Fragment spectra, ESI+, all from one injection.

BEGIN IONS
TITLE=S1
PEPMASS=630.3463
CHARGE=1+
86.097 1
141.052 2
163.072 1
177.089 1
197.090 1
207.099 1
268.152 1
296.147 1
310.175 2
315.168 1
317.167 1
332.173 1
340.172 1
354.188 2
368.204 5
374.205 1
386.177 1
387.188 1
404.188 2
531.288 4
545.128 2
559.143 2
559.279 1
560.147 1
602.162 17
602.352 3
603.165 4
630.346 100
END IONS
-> Tentative composition C30H49N5NaO8+. RT 286 s.

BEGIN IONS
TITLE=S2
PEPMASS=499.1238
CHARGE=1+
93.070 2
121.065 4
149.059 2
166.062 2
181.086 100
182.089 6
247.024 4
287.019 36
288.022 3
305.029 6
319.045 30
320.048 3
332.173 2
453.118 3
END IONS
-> Tentative composition C25H23O11+. Confidence 0.51. RT 286 s.
Peaks: 181.086 C10H13O3+ | 305.029 C14H9O8+ | 319.045 C15H11O8+

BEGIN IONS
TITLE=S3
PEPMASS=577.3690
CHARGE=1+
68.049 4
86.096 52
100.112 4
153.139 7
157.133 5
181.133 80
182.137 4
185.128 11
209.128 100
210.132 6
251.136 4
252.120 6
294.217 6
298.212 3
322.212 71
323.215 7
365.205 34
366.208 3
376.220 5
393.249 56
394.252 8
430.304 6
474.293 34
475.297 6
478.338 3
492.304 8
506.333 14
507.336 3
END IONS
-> Small ions: 153.139 C9H17N2+, 86.096 C5H12N+. RT 287 s.

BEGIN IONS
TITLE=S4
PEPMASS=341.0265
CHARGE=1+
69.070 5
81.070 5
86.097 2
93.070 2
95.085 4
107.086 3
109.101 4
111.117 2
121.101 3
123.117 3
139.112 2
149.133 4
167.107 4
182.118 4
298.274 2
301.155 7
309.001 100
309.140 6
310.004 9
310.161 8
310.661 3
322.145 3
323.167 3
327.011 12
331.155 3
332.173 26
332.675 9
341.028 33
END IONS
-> Ion C15H10NaO8+, likely [M+Na]+ of C15H10O8; structure open. A better scan would help confirm this. Confidence 0.89. RT 287 s.
Peaks: 327.011 C14H8NaO8+ | 341.028 C15H10NaO8+ precursor
Structure candidates for C15H10O8 [M+Na]+, most likely first: 4-O-Carbomethoxylamellicolic anhydride, COC(=O)c1c(O)c2c3c(c(O)cc(O)c3c1C)C(=O)OC2=O: 7% | Lateropyrone, COC(=O)c1oc(=O)c2c(O)c3c(=O)cc(C)oc3cc2c1O: 4% | something else: 89%

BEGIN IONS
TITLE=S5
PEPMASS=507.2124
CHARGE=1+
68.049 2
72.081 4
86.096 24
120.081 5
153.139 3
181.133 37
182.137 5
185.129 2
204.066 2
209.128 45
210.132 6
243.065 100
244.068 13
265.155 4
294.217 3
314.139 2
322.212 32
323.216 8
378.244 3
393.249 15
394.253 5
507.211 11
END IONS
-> Small ions: 86.096 C5H12N+. Candidate ion formulas, none certain: C23H36N2NaO7S+, score 0.14. RT 288 s.

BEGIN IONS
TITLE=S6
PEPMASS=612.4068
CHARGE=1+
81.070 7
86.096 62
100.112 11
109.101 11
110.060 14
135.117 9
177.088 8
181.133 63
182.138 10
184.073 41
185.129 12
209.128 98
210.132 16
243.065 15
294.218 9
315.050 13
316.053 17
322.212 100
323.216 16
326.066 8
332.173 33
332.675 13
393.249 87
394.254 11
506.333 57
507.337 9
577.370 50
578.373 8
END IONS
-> Losses from the precursor: H2O + NH3 to 577.370. Small ions: 135.117 C10H15+, 110.060 C6H8NO+, 109.101 C8H13+, 100.112 C6H14N+, 86.096 C5H12N+, 81.070 C6H9+. RT 288 s.

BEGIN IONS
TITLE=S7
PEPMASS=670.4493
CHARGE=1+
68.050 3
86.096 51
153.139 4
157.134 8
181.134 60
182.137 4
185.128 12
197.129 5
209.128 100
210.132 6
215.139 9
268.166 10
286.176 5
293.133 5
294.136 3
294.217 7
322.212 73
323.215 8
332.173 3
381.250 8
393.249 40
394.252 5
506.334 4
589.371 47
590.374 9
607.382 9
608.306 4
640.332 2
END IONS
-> Small ions: 157.134 C8H17N2O+, 86.096 C5H12N+. RT 289 s.

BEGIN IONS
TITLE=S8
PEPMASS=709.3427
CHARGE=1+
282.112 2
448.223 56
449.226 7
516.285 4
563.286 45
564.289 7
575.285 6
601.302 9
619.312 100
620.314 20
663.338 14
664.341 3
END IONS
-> Losses from the precursor: CH2O2 to 663.338, C6H10O4 to 563.286. RT 289 s.

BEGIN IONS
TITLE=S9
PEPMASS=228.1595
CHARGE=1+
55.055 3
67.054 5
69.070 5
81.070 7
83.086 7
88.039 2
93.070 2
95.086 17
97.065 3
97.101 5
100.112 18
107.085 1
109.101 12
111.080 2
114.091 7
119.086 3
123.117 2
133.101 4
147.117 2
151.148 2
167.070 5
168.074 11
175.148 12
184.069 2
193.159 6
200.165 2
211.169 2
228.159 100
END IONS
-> Ion C12H22NO3+, likely [M+H]+ of C12H21NO3; structure open. Confidence 0.74. RT 290 s.
Peaks: 55.055 C4H7+ | 67.054 C5H7+ | 69.070 C5H9+ | 81.070 C6H9+ | 83.086 C6H11+ | 88.039 C3H6NO2+ | 93.070 C7H9+ | 95.086 C7H11+ | 97.065 C6H9O+ | 97.101 C7H13+ | 100.112 C6H14N+ | 107.085 C8H11+ | 109.101 C8H13+ | 111.080 C7H11O+ | 114.091 C6H12NO+ | 119.086 C9H11+ | 123.117 C9H15+ | 133.101 C10H13+ | 147.117 C11H15+ | 151.148 C11H19+ | 200.165 C11H22NO2+ | 228.159 C12H22NO3+ precursor

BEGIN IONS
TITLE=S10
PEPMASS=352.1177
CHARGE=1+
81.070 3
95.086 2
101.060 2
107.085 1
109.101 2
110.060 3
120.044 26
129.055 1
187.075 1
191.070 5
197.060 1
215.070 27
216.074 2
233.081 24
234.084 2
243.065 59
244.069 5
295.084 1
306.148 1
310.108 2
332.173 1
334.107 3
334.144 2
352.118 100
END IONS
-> Ion C20H18NO5+, likely [M+H]+ of C20H17NO5; structure open. Confidence 0.78. RT 290 s.
Peaks: 81.070 C6H9+ | 101.060 C5H9O2+ | 110.060 C6H8NO+ | 120.044 C7H6NO+ | 191.070 C11H11O3+ | 215.070 C13H11O3+ | 233.081 C13H13O4+ | 243.065 C14H11O4+ | 334.107 C20H16NO4+ | 352.118 C20H18NO5+ precursor

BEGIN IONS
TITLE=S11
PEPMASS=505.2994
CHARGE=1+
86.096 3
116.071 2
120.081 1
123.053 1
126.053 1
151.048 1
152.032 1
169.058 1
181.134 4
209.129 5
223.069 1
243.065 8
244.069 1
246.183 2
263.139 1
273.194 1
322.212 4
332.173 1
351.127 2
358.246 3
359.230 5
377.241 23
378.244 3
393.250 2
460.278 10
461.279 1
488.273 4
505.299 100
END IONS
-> Ion C24H42N4NaO6+, likely [M+Na]+ of C24H42N4O6; structure open. Confidence 0.85. RT 291 s.
Peaks: 86.096 C5H12N+ | 116.071 C5H10NO2+ | 123.053 C4H8N2NaO+ | 126.053 C4H9NNaO2+ | 151.048 C5H8N2NaO2+ | 152.032 C5H7NNaO3+ | 169.058 C5H10N2NaO3+ | 181.134 C10H17N2O+ | 209.129 C11H17N2O2+ | 246.183 C14H25NNaO+ | 263.139 C14H19N2O3+ | 273.194 C15H26N2NaO+ | 322.212 C17H28N3O3+ | 351.127 C13H20N4NaO6+ | 358.246 C19H33N3NaO2+ | 460.278 C23H39N3NaO5+ | 488.273 C24H39N3NaO6+ | 505.299 C24H42N4NaO6+ precursor

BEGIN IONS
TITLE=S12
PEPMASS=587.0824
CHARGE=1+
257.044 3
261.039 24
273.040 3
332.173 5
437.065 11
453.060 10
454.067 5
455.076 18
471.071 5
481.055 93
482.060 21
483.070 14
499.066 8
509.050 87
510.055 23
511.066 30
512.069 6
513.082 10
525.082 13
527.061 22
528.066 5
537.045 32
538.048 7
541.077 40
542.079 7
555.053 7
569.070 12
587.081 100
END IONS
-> Ion C30H19O13+, likely [M+H]+ of C30H18O13; structure open. Confidence 0.85. RT 291 s.
Peaks: 261.039 C13H9O6+ | 455.076 C26H15O8+ | 471.071 C26H15O9+ | 483.070 C27H15O9+ | 499.066 C27H15O10+ | 511.066 C28H15O10+ | 513.082 C28H17O10+ | 525.082 C29H17O10+ | 527.061 C28H15O11+ | 541.077 C29H17O11+ | 569.070 C30H17O12+ | 587.081 C30H19O13+ precursor

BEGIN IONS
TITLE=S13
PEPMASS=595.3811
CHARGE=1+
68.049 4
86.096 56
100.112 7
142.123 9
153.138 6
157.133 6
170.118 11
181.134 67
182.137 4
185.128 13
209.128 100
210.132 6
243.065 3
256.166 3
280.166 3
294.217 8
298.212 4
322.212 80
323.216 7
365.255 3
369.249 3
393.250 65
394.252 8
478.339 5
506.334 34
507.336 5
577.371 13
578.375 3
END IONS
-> Ion C29H51N6O7+, likely [M+H]+ of C29H50N6O7; structure open. Confidence 0.75. RT 292 s.
Peaks: 68.049 C4H6N+ | 86.096 C5H12N+ | 100.112 C6H14N+ | 142.123 C8H16NO+ | 153.138 C9H17N2+ | 157.133 C8H17N2O+ | 170.118 C9H16NO2+ | 181.134 C10H17N2O+ | 185.128 C9H17N2O2+ | 209.128 C11H17N2O2+ | 294.217 C16H28N3O2+ | 322.212 C17H28N3O3+ | 393.250 C20H33N4O4+ | 478.339 C25H44N5O4+ | 506.334 C26H44N5O5+ | 577.371 C29H49N6O6+

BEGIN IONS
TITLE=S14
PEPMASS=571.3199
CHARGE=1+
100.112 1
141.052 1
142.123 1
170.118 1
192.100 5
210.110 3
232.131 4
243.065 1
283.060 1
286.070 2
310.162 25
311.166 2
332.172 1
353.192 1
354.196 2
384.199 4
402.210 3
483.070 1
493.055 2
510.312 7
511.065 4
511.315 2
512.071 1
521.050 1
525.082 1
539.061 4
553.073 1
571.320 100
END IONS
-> Small ions: 170.118 C9H16NO2+, 142.123 C8H16NO+, 100.112 C6H14N+. RT 292 s.

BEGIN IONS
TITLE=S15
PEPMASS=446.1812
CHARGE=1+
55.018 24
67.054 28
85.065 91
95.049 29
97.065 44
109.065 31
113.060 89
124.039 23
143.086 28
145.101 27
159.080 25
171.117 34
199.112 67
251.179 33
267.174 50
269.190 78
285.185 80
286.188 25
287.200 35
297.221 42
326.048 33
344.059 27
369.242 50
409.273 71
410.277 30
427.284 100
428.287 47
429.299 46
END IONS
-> Small ions: 171.117 C13H15+, 145.101 C11H13+, 143.086 C11H11+, 124.039 C6H6NO2+, 113.060 C6H9O2+, 109.065 C7H9O+, 97.065 C6H9O+, 95.049 C6H7O+, 85.065 C5H9O+, 67.054 C5H7+, 55.018 C3H3O+. RT 292 s.

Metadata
Source: Alternaria
Instrument: Q Exactive
Material: fungal culture extract
Extract: ethyl acetate
Method: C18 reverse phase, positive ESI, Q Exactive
Time: 3 weeks
Dataset: Chemical and Genetic Fungal Diversity
Accession: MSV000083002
